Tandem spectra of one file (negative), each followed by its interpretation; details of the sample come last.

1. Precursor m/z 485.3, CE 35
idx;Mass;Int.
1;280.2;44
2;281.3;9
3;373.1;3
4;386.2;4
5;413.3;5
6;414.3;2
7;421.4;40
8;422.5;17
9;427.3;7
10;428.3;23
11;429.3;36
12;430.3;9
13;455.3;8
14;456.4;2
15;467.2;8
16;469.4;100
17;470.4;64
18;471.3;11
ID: Ion formula probably C29H42O4P-. This spectrum alone may not be enough to confirm it. It comes off at 5046 s.

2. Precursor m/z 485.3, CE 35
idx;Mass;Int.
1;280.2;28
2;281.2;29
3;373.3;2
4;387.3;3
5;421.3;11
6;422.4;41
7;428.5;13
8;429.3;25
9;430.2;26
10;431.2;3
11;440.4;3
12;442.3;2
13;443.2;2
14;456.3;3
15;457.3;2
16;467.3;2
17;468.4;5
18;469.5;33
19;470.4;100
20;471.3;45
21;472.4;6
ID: Ion formula probably C29H42O4P-. This spectrum alone may not be enough to confirm it. It comes off at 5011 s.

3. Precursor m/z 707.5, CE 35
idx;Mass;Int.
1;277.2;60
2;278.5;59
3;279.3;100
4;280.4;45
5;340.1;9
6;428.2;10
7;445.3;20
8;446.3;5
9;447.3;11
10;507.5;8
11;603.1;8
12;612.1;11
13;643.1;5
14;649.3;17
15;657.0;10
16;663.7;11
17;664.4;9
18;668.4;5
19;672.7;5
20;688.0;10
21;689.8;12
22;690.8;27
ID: Ion formula probably C38H69NaO8P-. This ion alone may not settle the call. It comes off at 5050 s.

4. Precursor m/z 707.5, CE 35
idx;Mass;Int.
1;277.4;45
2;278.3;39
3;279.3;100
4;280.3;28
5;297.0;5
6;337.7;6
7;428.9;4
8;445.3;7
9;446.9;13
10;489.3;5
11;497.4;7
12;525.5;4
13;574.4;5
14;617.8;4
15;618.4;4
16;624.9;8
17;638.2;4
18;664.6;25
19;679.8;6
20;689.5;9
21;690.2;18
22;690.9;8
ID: Ion formula probably C40H68O8P-. This spectrum alone may not be enough to confirm it. It comes off at 4992 s.

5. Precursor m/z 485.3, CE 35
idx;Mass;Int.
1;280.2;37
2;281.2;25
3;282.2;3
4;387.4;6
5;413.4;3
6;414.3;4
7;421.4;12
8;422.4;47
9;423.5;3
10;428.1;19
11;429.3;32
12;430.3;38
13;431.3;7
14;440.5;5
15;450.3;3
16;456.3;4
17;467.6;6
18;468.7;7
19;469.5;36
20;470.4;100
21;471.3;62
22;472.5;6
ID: Ion formula probably C29H42O4P-. This spectrum alone may not be enough to confirm it. It comes off at 5014 s.

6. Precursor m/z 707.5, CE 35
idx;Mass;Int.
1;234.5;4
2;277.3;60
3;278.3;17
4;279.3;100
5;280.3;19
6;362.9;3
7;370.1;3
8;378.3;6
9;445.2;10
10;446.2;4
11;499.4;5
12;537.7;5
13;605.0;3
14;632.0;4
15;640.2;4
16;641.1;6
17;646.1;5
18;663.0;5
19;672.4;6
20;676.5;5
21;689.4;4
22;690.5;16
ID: Ion formula probably C40H68O8P-. This spectrum alone may not be enough to confirm it. It comes off at 4995 s.

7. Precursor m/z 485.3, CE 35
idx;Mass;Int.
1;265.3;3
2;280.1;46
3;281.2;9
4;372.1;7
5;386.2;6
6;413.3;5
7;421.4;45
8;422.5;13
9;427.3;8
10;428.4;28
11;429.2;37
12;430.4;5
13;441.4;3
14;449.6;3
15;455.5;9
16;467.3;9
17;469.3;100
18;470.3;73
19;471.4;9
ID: Ion formula probably C29H42O4P-. This spectrum alone may not be enough to confirm it. It comes off at 5043 s.

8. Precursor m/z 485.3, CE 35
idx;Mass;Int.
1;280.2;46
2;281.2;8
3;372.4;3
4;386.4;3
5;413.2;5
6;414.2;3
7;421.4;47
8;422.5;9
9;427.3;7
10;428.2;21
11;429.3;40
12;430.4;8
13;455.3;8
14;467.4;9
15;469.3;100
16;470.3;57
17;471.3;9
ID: Ion formula probably C29H42O4P-. This spectrum alone may not be enough to confirm it. It comes off at 5014 s.

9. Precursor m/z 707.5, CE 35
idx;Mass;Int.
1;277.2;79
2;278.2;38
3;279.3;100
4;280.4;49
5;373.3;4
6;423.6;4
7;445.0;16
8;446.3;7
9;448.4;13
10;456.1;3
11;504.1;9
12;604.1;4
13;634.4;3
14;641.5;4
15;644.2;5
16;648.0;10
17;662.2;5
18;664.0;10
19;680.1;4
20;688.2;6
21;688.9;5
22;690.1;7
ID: Ion formula probably C38H69NaO8P-. This ion alone may not settle the call. It comes off at 5053 s.

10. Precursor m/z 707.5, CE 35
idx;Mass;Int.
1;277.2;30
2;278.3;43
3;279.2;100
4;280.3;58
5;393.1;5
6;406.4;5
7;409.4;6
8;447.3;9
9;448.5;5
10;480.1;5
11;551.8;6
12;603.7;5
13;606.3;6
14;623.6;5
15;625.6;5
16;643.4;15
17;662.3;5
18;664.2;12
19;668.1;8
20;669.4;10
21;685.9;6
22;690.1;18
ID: Ion formula probably C40H68O8P-. This spectrum alone may not be enough to confirm it. It comes off at 5018 s.

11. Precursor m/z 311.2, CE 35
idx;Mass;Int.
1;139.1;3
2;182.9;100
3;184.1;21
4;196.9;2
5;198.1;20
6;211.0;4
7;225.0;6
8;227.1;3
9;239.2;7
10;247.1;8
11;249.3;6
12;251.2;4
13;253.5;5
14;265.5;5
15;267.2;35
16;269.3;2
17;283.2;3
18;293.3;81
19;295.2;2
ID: Ion formula probably C17H27O3S-. This spectrum alone may not be enough to confirm it. It comes off at 5035 s.

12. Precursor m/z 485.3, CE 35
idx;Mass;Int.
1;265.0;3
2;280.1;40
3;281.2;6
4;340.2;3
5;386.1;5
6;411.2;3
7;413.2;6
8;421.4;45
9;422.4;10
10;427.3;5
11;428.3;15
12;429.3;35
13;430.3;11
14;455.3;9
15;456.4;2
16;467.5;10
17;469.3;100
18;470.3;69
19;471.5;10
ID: Ion formula probably C29H42O4P-. This spectrum alone may not be enough to confirm it. It comes off at 5072 s.

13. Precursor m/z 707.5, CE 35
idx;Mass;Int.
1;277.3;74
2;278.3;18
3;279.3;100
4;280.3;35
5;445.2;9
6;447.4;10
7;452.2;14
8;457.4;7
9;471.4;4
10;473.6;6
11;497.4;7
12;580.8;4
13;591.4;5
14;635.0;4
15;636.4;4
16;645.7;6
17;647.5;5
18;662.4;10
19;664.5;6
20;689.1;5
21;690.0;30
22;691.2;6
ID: Ion formula probably C40H68O8P-. This spectrum alone may not be enough to confirm it. It comes off at 5020 s.

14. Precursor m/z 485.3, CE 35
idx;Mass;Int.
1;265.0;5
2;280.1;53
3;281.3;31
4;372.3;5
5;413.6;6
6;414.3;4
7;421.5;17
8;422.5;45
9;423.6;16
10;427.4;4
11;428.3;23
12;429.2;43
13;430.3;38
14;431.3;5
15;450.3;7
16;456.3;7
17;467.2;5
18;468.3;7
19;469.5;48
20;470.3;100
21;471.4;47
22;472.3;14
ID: Ion formula probably C29H42O4P-. This spectrum alone may not be enough to confirm it. It comes off at 5040 s.

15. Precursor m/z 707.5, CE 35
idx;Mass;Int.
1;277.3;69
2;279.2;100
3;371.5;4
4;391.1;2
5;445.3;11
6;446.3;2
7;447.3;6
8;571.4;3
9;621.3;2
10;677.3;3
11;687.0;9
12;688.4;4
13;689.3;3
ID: Tentatively CCCCCC=CCC=CCCCCCCCC(=O)OC(COC(=O)CCCCCCCCCCCCCCC)COP(=O)(O)OC or a related isomer (C38H71O8P, [M+Na-2H]-). This ion alone may not settle the call. It comes off at 5059 s.

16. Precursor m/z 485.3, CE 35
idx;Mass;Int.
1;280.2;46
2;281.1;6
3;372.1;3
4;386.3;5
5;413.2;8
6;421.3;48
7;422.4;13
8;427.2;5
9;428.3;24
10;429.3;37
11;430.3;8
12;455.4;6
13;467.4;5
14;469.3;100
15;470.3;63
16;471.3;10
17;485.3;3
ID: Ion formula probably C29H42O4P-. This spectrum alone may not be enough to confirm it. It comes off at 5017 s.

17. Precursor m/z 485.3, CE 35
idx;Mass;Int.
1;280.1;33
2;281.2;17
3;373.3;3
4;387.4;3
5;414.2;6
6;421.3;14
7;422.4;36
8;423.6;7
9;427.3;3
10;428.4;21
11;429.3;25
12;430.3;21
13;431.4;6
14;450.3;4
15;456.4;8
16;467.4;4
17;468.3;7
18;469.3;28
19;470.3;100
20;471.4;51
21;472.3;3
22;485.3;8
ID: Ion formula probably C29H42O4P-. This spectrum alone may not be enough to confirm it. It comes off at 5007 s.

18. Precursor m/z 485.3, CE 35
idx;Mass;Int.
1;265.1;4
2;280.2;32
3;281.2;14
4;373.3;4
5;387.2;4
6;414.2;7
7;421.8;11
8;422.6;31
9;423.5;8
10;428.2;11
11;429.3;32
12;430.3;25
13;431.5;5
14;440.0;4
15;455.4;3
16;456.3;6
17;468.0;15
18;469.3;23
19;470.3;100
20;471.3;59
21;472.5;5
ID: Ion formula probably C29H42O4P-. This spectrum alone may not be enough to confirm it. It comes off at 5043 s.

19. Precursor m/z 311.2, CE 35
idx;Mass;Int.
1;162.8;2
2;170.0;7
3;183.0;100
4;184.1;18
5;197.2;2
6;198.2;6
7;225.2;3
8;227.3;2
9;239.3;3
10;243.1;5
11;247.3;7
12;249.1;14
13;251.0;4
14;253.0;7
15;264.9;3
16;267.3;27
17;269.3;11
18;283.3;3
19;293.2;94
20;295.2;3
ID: Ion formula probably C17H27O3S-. This spectrum alone may not be enough to confirm it. It comes off at 5038 s.

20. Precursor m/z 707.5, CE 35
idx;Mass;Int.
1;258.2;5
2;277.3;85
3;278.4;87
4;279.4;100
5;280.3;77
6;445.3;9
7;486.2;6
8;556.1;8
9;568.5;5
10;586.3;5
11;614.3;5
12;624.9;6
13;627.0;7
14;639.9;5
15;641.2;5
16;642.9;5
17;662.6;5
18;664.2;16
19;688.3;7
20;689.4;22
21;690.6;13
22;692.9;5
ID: Ion formula probably C38H69NaO8P-. This ion alone may not settle the call. It comes off at 5047 s.

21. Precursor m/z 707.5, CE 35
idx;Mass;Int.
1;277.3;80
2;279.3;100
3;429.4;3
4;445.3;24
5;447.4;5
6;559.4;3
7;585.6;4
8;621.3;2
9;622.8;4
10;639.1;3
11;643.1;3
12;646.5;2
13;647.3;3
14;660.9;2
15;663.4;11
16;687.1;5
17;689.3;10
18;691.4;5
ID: Ion formula probably C38H69NaO8P-. This ion alone may not settle the call. It comes off at 5056 s.

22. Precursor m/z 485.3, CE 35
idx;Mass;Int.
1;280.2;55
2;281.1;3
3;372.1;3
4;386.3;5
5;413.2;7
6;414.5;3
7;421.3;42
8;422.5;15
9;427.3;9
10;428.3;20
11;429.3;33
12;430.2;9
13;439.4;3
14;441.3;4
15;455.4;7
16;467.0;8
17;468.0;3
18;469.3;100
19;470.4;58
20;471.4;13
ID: Ion formula probably C29H42O4P-. This spectrum alone may not be enough to confirm it. It comes off at 5075 s.

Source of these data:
Acquired on: LTQ-FT (Thermo Fisher Scientific)
Run details: blank injection
Data set: LC-MS analysis of parsley
